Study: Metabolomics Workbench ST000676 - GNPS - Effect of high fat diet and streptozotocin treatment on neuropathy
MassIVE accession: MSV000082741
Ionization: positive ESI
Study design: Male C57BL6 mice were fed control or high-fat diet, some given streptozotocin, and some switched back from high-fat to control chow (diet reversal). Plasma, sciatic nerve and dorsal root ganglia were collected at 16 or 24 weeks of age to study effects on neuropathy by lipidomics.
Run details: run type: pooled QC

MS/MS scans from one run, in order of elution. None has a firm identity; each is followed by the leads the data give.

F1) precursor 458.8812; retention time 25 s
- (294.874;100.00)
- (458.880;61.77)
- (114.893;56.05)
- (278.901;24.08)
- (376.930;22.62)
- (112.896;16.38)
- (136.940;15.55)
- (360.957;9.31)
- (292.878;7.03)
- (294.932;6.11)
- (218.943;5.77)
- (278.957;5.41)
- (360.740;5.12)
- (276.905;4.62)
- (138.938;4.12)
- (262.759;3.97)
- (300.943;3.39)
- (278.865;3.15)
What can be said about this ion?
Likely inorganic or metal-containing ion. (p = 0.80)

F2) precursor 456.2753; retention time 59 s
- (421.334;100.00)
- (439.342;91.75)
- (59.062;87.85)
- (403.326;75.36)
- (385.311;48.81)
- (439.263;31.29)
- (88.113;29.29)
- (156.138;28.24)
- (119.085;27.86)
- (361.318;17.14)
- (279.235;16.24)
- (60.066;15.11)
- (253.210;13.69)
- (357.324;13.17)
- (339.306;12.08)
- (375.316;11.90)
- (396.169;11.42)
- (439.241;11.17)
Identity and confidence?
Small ions: 119.085 C9H11+.

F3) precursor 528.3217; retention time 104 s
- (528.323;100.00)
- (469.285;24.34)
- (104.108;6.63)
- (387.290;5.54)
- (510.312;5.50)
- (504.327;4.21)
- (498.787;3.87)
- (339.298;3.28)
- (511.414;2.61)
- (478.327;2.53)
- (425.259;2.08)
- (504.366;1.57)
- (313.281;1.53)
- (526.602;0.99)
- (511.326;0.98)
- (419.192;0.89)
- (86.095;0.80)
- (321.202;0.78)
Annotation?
Precursor loses H2O to 510.312. Small ions: 104.108 C5H14NO+. Commonly read as 104.108 (choline), though other structures fit.

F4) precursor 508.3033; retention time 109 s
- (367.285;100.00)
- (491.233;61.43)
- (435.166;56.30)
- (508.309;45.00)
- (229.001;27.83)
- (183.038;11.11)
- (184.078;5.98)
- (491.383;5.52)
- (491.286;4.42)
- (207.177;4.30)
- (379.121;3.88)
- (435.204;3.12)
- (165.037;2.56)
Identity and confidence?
Composition C24H47NO8P+; not identified further.

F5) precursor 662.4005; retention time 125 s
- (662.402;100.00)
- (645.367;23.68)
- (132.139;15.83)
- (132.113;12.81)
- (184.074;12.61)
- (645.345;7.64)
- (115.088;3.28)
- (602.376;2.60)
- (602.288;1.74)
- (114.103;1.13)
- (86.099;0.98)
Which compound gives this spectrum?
Small ions: 132.139 C7H18NO+, 132.113 C5H14N3O+.

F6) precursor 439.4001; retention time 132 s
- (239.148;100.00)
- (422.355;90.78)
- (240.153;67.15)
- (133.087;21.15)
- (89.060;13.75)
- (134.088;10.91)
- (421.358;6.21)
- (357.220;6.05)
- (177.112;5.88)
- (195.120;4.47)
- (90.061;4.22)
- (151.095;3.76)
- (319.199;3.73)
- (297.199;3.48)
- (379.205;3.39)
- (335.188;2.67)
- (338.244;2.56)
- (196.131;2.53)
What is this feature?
Small ions: 133.087 C6H13O3+, 89.060 C4H9O2+. Commonly read as 133.087 (polyethylene glycol unit), though other structures fit.

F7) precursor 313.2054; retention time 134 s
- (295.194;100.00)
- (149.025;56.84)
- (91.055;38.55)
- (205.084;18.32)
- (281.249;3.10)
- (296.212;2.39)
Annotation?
Precursor loses H2O to 295.194. Small ions: 91.055 C7H7+. Commonly read as 91.055 (benzyl or tropylium), though other structures fit.

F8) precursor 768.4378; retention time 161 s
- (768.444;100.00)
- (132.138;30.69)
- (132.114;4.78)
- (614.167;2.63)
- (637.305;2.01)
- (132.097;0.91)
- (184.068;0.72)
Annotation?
Small ions: 132.138 C7H18NO+, 132.114 C5H14N3O+.

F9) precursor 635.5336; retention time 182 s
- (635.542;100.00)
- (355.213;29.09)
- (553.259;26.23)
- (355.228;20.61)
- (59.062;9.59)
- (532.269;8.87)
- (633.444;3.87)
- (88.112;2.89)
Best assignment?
Best ion formula, uncertain: C38H71N2O5+. Another ion of the same compound would help confirm this.

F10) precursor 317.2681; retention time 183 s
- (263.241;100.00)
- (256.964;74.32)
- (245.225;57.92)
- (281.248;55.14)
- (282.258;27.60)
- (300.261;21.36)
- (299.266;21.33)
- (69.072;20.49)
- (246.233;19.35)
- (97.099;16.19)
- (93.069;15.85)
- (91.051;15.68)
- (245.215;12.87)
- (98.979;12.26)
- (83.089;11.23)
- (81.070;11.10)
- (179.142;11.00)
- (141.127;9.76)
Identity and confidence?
Best ion formula, uncertain: C18H37O4+. A better scan would help confirm this.

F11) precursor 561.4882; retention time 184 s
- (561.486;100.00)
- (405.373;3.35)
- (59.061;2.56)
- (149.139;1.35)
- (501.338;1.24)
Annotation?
Best ion formula, uncertain: C36H65O4+.

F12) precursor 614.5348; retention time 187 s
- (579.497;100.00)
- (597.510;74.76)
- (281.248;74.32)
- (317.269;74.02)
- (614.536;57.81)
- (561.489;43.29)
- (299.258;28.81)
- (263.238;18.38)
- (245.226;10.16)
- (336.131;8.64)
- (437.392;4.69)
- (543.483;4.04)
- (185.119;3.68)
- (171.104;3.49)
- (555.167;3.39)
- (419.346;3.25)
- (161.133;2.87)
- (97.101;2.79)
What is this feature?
Ion C36H72NO6+, likely [M+NH4]+ of C36H68O6; structure open. (p = 0.89).
Peak assignments: m/z 245.226 C18H29+; m/z 263.238 C18H31O+; m/z 281.248 C18H33O2+; m/z 299.258 C18H35O3+; m/z 317.269 C18H37O4+; m/z 561.489 C36H65O4+; m/z 579.497 C36H67O5+; m/z 597.510 C36H69O6+; m/z 614.536 precursor

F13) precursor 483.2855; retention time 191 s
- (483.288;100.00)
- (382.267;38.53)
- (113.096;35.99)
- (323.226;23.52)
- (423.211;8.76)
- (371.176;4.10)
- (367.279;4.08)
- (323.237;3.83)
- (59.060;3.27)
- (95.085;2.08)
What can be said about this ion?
Small ions: 95.085 C7H11+, 59.060 C2H7N2+.

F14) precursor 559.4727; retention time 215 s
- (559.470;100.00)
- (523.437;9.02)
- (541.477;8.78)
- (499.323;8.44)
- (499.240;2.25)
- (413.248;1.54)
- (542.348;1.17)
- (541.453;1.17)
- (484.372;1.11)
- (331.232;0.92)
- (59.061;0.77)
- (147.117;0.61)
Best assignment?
Small ions: 147.117 C11H15+, 59.061 C2H7N2+.

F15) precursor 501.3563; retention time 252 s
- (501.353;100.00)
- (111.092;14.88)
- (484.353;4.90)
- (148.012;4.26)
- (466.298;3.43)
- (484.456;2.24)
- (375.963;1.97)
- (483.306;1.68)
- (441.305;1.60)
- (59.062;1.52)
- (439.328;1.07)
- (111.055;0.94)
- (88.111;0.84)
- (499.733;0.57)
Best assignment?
Small ions: 111.092 C6H11N2+, 111.055 C5H7N2O+.
